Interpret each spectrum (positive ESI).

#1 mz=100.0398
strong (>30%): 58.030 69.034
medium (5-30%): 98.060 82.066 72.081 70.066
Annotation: Ion formula probably C4H6NO2+. Estimated probability 0.63. The spectrum may be mixed. Eluted at 0.3 min. Energy setting: 55.
Peak assignments: 58.030 C2H4NO+ loss of C2H2O

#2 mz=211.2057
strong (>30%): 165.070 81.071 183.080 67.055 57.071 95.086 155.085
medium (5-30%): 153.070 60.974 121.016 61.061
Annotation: C14H27O+; most likely C14H26O as [M+H]+. No structure assigned. Much of the strong signal is not assigned to this ion. The spectrum may be mixed. Eluted at 0.3 min. Energy setting: 55.

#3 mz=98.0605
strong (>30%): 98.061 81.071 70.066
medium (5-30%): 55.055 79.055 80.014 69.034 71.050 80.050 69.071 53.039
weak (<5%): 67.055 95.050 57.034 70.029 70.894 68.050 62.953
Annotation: Losses from the precursor: H2O to 80.050, HCN to 71.050, CO to 70.066, HNCO to 55.055. Low-mass fragments fit 80.050 C5H6N+, 71.050 C4H7O+, 70.066 C4H8N+, 70.029 C3H4NO+, 69.034 C4H5O+. Commonly read as 70.066 (proline immonium), though other structures fit. Eluted at 0.3 min. Energy setting: 55.

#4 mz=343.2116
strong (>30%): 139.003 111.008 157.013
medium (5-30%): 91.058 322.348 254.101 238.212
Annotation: C18H31O6+; most likely C18H30O6 as [M+H]+. No structure assigned. Likely class: Carboxylic acids and derivatives. Estimated probability 0.88. Eluted at 0.2 min. Energy setting: 55.
Ranked candidates: tributyl (Z)-prop-1-ene-1,2,3-tricarboxylate, CCCCOC(=O)C=C(CC(=O)OCCCC)C(=O)OCCCC as [M+H]+ (19%); Tributyl citrate, CCCCOC(=O)CC(O)(CC(=O)OCCCC)C(=O)OCCCC as [M+H-H2O]+ (6%); tributyl cyclopropane-1,2,3-tricarboxylate, CCCCOC(=O)C1C(C(=O)OCCCC)C1C(=O)OCCCC as [M+H]+ (3%); other (72%)
Peak assignments: 157.013 C6H5O5+; 111.008 C5H3O3+

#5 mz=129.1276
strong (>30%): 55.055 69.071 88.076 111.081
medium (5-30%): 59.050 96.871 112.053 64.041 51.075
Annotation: C8H17O+; most likely C8H16O as [M+H]+. No structure assigned. A better scan would help confirm this. Estimated probability 0.90. The spectrum may be mixed. Eluted at 0.2 min. Energy setting: 55.
Peak assignments: 69.071 C5H9+ loss of C3H8O; 59.050 C3H7O+ loss of C5H10; 55.055 C4H7+ loss of C4H10O

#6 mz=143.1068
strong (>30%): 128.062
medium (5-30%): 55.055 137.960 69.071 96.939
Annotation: The ion is C8H15O2+. Much of the strong signal is not assigned to this ion. Eluted at 0.2 min. Energy setting: 55.

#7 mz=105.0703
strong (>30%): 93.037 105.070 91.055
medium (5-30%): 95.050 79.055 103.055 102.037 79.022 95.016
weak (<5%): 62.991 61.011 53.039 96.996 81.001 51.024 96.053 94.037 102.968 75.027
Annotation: The ion is C8H9+. Possibly formed in the source. Much of the strong signal is not assigned to this ion. Eluted at 0.3 min. Energy setting: 55.

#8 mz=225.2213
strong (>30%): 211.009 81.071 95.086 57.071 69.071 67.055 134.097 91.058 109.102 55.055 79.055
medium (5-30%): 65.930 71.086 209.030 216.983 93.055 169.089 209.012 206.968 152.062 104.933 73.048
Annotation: Ion formula probably C15H29O+. The spectrum may be mixed. Eluted at 0.4 min. Energy setting: 55.

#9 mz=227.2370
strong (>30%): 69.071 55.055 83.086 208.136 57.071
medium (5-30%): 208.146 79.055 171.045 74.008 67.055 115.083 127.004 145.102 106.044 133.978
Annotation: Ion formula probably C15H31O+. Estimated probability 0.88. The spectrum may be mixed. Eluted at 0.3 min. Energy setting: 55.
Peak assignments: 83.086 C6H11+; 69.071 C5H9+; 67.055 C5H7+; 57.071 C4H9+; 55.055 C4H7+

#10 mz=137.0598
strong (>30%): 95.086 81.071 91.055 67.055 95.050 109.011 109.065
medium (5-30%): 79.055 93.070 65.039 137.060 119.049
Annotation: C8H9O2+; most likely C8H8O2 as [M+H]+. No structure assigned. Estimated probability 0.78. The spectrum may be mixed. Eluted at 0.3 min. Energy setting: 55.
Ranked candidates for C8H8O2 [M+H]+: Phenylacetic acid, O=C(O)Cc1ccccc1 (10%); 4-Hydroxyphenylacetaldehyde, O=CCc1ccc(O)cc1 (4%); other (86%)
Peak assignments: 137.060 C8H9O2+ precursor; 119.049 C8H7O+ loss of H2O; 109.065 C7H9O+ loss of CO; 95.050 C6H7O+ loss of C2H2O; 93.070 C7H9+ loss of CO2; 91.055 C7H7+ loss of CH2O2; 81.071 C6H9+ loss of C2O2; 79.055 C6H7+ loss of C2H2O2; 67.055 C5H7+ loss of C3H2O2; 65.039 C5H5+ loss of C3H4O2

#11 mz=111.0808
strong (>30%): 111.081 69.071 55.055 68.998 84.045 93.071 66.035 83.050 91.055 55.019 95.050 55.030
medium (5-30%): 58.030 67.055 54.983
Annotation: C7H11O+; most likely C7H10O as [M+H]+. No structure assigned. Estimated probability 0.75. The spectrum may be mixed. Eluted at 0.3 min. Energy setting: 55.
Peak assignments: 111.081 C7H11O+ precursor; 95.050 C6H7O+ loss of CH4; 93.071 C7H9+ loss of H2O; 83.050 C5H7O+ loss of C2H4; 69.071 C5H9+ loss of C2H2O; 67.055 C5H7+ loss of C2H4O; 55.055 C4H7+ loss of C3H4O; 55.019 C3H3O+ loss of C4H8

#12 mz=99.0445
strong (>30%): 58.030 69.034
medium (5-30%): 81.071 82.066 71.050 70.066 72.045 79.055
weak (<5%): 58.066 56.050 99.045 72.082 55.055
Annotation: Ion formula probably C5H7O2+. The call may need more than this one scan. Much of the strong signal is not assigned to this ion. The spectrum may be mixed. Eluted at 0.3 min. Energy setting: 55.

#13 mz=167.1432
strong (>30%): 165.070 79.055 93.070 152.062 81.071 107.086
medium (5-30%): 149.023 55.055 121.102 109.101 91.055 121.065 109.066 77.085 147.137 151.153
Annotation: The ion is C11H19O+. Estimated probability 0.99. The spectrum may be mixed. Eluted at 0.3 min. Energy setting: 55.
Peak assignments: 121.102 C9H13+ loss of C2H6O; 109.101 C8H13+ loss of C3H6O; 109.066 C7H9O+ loss of C4H10; 107.086 C8H11+ loss of C3H8O; 93.070 C7H9+ loss of C4H10O; 91.055 C7H7+ loss of C4H12O; 81.071 C6H9+ loss of C5H10O; 79.055 C6H7+ loss of C5H12O; 55.055 C4H7+

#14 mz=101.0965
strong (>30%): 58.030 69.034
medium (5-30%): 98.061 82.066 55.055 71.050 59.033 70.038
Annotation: Low-mass fragments fit 71.050 C4H7O+. The spectrum may be mixed. Eluted at 0.3 min. Energy setting: 55.

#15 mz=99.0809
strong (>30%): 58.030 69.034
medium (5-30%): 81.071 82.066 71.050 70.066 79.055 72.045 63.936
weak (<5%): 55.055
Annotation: Ion formula probably C6H11O+. Much of the strong signal is not assigned to this ion. Eluted at 0.3 min. Energy setting: 55.

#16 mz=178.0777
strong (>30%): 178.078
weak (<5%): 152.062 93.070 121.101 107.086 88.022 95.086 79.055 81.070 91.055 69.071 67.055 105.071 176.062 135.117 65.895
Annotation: Not annotated. Eluted at 0.3 min. Energy setting: 55.

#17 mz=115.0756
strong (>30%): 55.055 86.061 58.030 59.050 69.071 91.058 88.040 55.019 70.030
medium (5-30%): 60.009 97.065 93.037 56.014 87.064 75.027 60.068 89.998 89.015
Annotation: Ion formula probably C6H11O2+. Much of the strong signal is not assigned to this ion. The spectrum may be mixed. Eluted at 0.3 min. Energy setting: 55.

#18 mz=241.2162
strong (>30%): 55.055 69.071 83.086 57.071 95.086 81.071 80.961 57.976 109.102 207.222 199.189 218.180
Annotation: C15H29O2+; most likely C15H28O2 as [M+H]+. No structure assigned. Estimated probability 0.73. Eluted at 0.2 min. Energy setting: 55.
Ranked candidates for C15H28O2 [M+H]+: Cyclopentadecanolide, O=C1CCCCCCCCCCCCCCO1 (28%); [(E)-tridec-4-enyl] acetate, CCCCCCCCC=CCCCOC(C)=O (5%); 5-methyl-3-(2-methylpropyl)-6-pentan-2-yloxan-2-one, CCCC(C)C1OC(=O)C(CC(C)C)CC1C (4%); other (63%)
Peak assignments: 109.102 C8H13+; 95.086 C7H11+; 83.086 C6H11+; 81.071 C6H9+; 69.071 C5H9+; 57.071 C4H9+; 55.055 C4H7+

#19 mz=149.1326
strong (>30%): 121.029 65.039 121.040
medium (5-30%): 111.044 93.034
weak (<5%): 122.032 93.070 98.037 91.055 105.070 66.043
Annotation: The ion is C11H17+. This ion alone may not settle the call. The spectrum may be mixed. Eluted at 0.3 min. Energy setting: 55.

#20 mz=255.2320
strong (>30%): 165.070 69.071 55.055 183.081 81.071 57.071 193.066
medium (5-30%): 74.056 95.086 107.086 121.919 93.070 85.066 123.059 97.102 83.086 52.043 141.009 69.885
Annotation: C16H31O2+; most likely C16H30O2 as [M+H]+. No structure assigned. Estimated probability 0.85. Eluted at 0.3 min. Energy setting: 55.
Peak assignments: 107.086 C8H11+; 97.102 C7H13+; 95.086 C7H11+; 93.070 C7H9+; 85.066 C5H9O+; 83.086 C6H11+; 81.071 C6H9+; 69.071 C5H9+; 57.071 C4H9+; 55.055 C4H7+

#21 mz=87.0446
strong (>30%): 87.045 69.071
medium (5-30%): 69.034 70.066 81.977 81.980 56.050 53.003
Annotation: Low-mass fragments fit 69.034 C4H5O+. The spectrum may be mixed. Eluted at 0.3 min. Energy setting: 55.

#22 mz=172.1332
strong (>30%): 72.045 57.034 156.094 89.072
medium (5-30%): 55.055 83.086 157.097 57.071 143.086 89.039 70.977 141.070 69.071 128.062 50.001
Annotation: C9H18NO2+; most likely C9H17NO2 as [M+H]+. No structure assigned. Estimated probability 0.71. Eluted at 0.3 min. Energy setting: 55.
Peak assignments: 89.039 C7H5+ loss of C2H13NO2; 83.086 C6H11+ loss of C3H7NO2; 72.045 C3H6NO+; 69.071 C5H9+; 57.071 C4H9+; 57.034 C3H5O+; 55.055 C4H7+

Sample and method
Species: Bacteroides thetaiotaomicron
Acquired on: Thermo Q-Exactive HF
Method: Fmoc-derivatization-LC-HRMS
Treatment: 13C-labelled inulin tracer
Material: microbial cells
Strain: ATCC 29148
Time: 24 h
Title: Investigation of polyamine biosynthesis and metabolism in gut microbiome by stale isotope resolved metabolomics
